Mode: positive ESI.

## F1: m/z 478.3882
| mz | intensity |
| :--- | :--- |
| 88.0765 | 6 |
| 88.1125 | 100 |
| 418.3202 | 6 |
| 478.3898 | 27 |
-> Composition C29H52NO4+; not identified further. A better scan would help confirm this. Observed at 5.0 min.
Peaks: 478.3898 precursor; 88.1125 C5H14N+; 88.0765 C4H10NO+

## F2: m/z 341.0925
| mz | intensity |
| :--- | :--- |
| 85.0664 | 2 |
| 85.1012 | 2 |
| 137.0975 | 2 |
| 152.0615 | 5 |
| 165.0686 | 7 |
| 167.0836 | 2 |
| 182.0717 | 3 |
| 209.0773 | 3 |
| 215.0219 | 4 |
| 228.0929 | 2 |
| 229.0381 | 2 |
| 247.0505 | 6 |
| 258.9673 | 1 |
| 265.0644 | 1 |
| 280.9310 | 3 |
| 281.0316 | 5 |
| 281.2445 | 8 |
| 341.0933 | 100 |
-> C19H18O4P+; most likely C19H17O4P as [M+H]+. No structure assigned. Observed at 5.1 min.

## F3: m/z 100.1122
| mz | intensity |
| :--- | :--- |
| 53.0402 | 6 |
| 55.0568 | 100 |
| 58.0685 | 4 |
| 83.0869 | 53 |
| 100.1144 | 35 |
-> Composition C6H14N+; not identified further. A better scan would help confirm this. Some main peaks are unassigned, so the spectrum may be mixed. Observed at 5.1 min.

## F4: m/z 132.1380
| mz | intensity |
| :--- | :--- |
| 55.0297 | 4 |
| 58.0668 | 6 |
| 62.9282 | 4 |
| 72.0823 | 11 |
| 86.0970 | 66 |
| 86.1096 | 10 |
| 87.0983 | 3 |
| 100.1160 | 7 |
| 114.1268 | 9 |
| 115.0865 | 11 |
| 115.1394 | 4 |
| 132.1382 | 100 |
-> C7H18NO+; most likely C7H17NO as [M+H]+. No structure assigned. Likely class: Organonitrogen compounds. Observed at 5.1 min.
Peaks: 132.1382 precursor; 114.1268 C7H16N+ (H2O lost); 86.0970 C5H12N+ (C2H6O lost)

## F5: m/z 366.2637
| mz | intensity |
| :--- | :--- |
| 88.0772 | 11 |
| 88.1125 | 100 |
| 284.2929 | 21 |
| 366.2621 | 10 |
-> Best ion formula, uncertain: C21H36NO4+. Observed at 5.1 min.
Peaks: 366.2621 precursor; 88.1125 C5H14N+

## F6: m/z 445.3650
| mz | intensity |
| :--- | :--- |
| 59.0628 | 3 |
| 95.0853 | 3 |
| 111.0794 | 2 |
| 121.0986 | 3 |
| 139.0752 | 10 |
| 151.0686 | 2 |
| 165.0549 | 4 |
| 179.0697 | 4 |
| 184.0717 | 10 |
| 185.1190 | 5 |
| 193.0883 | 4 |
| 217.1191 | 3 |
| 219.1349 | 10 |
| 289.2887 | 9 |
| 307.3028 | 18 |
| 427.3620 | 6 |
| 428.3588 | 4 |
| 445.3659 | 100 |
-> Fragments with one fitting formula: 95.0853 C7H11+. Observed at 5.1 min.

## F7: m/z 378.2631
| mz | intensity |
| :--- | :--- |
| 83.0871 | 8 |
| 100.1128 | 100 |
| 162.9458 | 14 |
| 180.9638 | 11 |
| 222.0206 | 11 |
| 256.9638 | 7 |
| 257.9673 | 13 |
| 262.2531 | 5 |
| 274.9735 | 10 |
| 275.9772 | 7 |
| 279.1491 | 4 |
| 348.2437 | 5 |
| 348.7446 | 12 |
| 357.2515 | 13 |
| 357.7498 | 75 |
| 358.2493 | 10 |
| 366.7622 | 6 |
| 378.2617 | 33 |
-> Composition C22H36NO4+; not identified further. A better scan would help confirm this. Observed at 5.1 min.

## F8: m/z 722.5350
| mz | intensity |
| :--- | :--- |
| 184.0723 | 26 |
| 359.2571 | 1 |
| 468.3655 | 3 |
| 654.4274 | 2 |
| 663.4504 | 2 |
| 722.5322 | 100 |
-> Best ion formula, uncertain: C38H77NO9P+. A better scan would help confirm this. Observed at 5.2 min.
Peaks: 722.5322 precursor; 468.3655 C27H50NO5+; 359.2571 C23H35O3+; 184.0723 C5H15NO4P+

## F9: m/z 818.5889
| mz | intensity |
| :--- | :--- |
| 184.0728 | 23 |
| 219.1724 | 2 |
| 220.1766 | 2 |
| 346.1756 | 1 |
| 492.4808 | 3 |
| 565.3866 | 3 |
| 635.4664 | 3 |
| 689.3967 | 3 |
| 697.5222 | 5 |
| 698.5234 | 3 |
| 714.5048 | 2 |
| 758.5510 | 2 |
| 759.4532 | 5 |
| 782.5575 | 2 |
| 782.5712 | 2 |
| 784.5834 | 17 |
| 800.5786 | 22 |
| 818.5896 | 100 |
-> Tentatively the lipid PC 36:2;O2 (C44H84NO10P, [M+H]+). A better scan would help confirm this. Observed at 5.2 min.
Peaks: 818.5896 precursor; 800.5786 C44H83NO9P+ (H2O lost); 782.5712 C44H81NO8P+ (2 H2O lost); 714.5048 C39H73NO8P+; 635.4664 C34H68O8P+; 565.3866 C29H58O8P+; 346.1756 C16H29NO5P+; 184.0728 C5H15NO4P+

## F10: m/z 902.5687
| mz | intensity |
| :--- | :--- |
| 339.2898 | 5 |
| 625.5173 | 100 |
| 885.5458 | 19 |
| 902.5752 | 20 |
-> C47H85NO13P+; most likely C47H81O13P as [M+NH4]+. No structure assigned. Likely class: Glycerophospholipids. Observed at 5.3 min.
Peaks: 902.5752 precursor; 885.5458 C47H82O13P+ (NH3 lost); 339.2898 C21H39O3+

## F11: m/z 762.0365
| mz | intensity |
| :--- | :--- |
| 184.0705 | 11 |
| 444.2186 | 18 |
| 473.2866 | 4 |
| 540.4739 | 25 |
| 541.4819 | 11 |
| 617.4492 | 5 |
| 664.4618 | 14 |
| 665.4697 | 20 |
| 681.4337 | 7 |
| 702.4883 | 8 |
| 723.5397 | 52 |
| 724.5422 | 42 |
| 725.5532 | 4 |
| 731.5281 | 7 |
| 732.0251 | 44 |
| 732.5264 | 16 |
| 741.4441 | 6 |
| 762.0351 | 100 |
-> Neutral losses: CH2O to 732.0251. Observed at 5.4 min.

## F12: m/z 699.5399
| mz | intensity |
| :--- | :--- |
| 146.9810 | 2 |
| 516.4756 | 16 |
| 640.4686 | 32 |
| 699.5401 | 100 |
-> C37H77N2NaO6P+; most likely C37H77N2O6P as [M+Na]+. No structure assigned. Observed at 5.5 min.
Peaks: 699.5401 precursor; 640.4686 C34H68NNaO6P+ (C3H9N lost)

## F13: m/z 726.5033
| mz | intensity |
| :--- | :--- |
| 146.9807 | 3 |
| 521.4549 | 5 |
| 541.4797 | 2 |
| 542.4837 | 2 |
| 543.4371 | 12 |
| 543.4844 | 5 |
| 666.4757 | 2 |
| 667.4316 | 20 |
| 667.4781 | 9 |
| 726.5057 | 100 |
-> Likely the lipid PC 30:1 (C38H74NO8P, [M+Na]+). Observed at 5.5 min.
Peaks: 726.5057 precursor; 667.4316 C35H65NaO8P+ (C3H9N lost); 541.4797 C33H65O5+; 146.9807 C2H5NaO4P+

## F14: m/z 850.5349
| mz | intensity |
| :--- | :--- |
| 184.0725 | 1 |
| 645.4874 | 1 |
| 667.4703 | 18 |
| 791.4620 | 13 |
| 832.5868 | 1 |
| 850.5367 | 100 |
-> C48H78NNaO8P+; most likely C48H78NO8P as [M+Na]+. No structure assigned. Likely class: Glycerophospholipids. Observed at 5.5 min.
Peaks: 850.5367 precursor; 791.4620 C45H69NaO8P+ (C3H9N lost)

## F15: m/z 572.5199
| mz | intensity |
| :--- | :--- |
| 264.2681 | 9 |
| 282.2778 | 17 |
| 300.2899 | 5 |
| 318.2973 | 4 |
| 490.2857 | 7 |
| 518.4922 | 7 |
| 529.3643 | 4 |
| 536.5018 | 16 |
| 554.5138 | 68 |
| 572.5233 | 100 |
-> C34H70NO5+; most likely C34H69NO5 as [M+H]+. No structure assigned. Likely class: Sphingolipids. Observed at 5.7 min.
Peaks: 572.5233 precursor; 554.5138 C34H68NO4+ (H2O lost); 536.5018 C34H66NO3+ (2 H2O lost); 518.4922 C34H64NO2+ (3 H2O lost); 300.2899 C18H38NO2+; 282.2778 C18H36NO+; 264.2681 C18H34N+

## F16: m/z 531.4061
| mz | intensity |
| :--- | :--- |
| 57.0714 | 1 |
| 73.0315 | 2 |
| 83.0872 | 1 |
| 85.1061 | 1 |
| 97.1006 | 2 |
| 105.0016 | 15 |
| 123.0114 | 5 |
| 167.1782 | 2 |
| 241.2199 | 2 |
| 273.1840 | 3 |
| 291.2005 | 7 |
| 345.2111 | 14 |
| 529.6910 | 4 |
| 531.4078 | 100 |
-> C30H59O5S+; most likely C30H58O5S as [M+H]+. No structure assigned. Likely class: Carboxylic acids and derivatives. Observed at 5.8 min.
Peaks: 531.4078 precursor; 345.2111 C18H33O4S+; 291.2005 C15H31O3S+; 273.1840 C18H25O2+; 167.1782 C12H23+; 123.0114 C3H7O3S+; 97.1006 C7H13+
Chance of each structure for C30H58O5S [M+H]+: CCCCCCCCCCCCOC(=O)CCSCCC(=O)OCCCCCCCCCCCCO (in silico), p=14%; Didodecyl 3,3'-sulphinylbispropionate, CCCCCCCCCCCCOC(=O)CC[S+]([O-])CCC(=O)OCCCCCCCCCCCC, p=13%; CCCCCCCCCCCCOC(=O)CCSCCC(=O)OCCCCCCC(O)CCCCC, p=8%; not listed, p=65%

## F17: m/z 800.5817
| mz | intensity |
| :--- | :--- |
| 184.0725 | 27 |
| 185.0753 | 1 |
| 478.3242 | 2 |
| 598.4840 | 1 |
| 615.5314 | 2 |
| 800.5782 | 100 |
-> C44H83NO9P+; most likely C44H82NO9P as [M+H]+. No structure assigned. Likely class: Glycerophospholipids. Observed at 5.9 min.
Peaks: 800.5782 precursor; 615.5314 C40H71O4+; 598.4840 C31H69NO7P+; 184.0725 C5H15NO4P+

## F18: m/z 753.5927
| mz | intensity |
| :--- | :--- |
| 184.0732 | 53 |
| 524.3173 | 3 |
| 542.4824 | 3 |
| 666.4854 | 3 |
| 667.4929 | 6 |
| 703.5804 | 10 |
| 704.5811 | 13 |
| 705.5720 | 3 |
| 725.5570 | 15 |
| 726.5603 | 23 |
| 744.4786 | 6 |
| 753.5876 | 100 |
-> Tentatively the lipid SM 38:4;O2 (C43H81N2O6P, [M+H]+). Observed at 5.9 min.
Peaks: 753.5876 precursor; 725.5570 C41H78N2O6P+ (C2H4 lost); 705.5720 C42H78N2O4P+ (CH4O2 lost); 667.4929 C38H70NO6P+•; 666.4854 C38H69NO6P+ (C5H13N lost); 184.0732 C5H15NO4P+

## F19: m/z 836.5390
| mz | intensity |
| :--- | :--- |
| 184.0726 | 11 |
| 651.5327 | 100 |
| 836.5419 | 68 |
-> Best ion formula, uncertain: C46H79NO10P+. Observed at 5.9 min.

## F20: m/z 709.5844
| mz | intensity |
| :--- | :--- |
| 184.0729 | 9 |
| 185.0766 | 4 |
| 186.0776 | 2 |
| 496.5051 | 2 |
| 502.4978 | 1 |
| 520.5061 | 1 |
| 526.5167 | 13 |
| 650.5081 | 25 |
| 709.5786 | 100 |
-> Ranked ion formulas (unconfirmed): C38H82N2O7P+ 0.12. Observed at 6.0 min.

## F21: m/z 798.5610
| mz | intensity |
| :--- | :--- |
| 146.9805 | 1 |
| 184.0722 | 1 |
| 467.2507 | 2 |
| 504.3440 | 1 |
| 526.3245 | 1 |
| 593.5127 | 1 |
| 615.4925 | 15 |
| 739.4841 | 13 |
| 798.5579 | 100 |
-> Likely the lipid PC 34:1;O (C42H82NO9P, [M+Na]+). Observed at 6.0 min.
Peaks: 798.5579 precursor; 739.4841 C39H73NaO9P+ (C3H9N lost); 526.3245 C26H50NNaO6P+; 467.2507 C23H41NaO6P+; 146.9805 C2H5NaO4P+

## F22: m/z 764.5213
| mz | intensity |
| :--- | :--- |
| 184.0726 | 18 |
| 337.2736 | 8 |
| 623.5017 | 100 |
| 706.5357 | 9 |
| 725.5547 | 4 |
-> Composition C43H75NO8P+; not identified further. Observed at 6.1 min.

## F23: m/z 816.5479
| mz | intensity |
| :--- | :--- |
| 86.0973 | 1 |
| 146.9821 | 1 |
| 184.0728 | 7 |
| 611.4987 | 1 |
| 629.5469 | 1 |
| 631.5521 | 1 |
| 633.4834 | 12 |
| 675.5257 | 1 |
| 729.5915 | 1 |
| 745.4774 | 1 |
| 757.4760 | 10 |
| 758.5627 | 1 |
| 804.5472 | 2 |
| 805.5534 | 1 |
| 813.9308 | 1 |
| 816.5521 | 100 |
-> Best ion formula, uncertain: C45H80NNaO8P+. Likely class: Glycerophospholipids. Observed at 6.1 min.
Peaks: 816.5521 precursor; 757.4760 C42H71NaO8P+ (C3H9N lost); 745.4774 C41H71NaO8P+ (C4H9N lost); 146.9821 C2H5NaO4P+; 86.0973 C5H12N+

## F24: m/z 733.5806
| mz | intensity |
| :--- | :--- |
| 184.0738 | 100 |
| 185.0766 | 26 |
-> Tentatively the lipid SM 35:1;O3 (C40H81N2O7P, [M+H]+). Observed at 6.2 min.
Peaks: 184.0738 C5H15NO4P+

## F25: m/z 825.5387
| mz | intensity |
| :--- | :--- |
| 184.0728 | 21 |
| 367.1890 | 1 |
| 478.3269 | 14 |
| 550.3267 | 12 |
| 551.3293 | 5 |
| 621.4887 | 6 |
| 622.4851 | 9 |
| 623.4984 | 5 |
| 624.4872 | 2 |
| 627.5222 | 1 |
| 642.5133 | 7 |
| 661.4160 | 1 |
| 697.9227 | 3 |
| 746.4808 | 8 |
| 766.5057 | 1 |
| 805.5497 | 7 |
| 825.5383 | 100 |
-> Tentatively the lipid PS 38:6 (C44H74NO10P, [M+NH4]+). Observed at 6.2 min.
Peaks: 825.5383 precursor; 766.5057 C42H73NO9P+ (C2H5NO lost); 661.4160 C33H62N2O9P+; 550.3267 C30H49NO6P+; 478.3269 C24H49NO6P+; 184.0728 C5H15NO4P+

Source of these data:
Species: Homo sapiens
Preparation in this study: Serum lipid extraction.
Study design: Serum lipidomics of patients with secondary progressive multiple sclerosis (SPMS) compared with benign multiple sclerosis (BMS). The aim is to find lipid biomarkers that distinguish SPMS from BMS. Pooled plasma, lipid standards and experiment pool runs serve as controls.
Method: LC-QTOF positive mode
Clinical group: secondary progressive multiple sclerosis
Material: serum
Project: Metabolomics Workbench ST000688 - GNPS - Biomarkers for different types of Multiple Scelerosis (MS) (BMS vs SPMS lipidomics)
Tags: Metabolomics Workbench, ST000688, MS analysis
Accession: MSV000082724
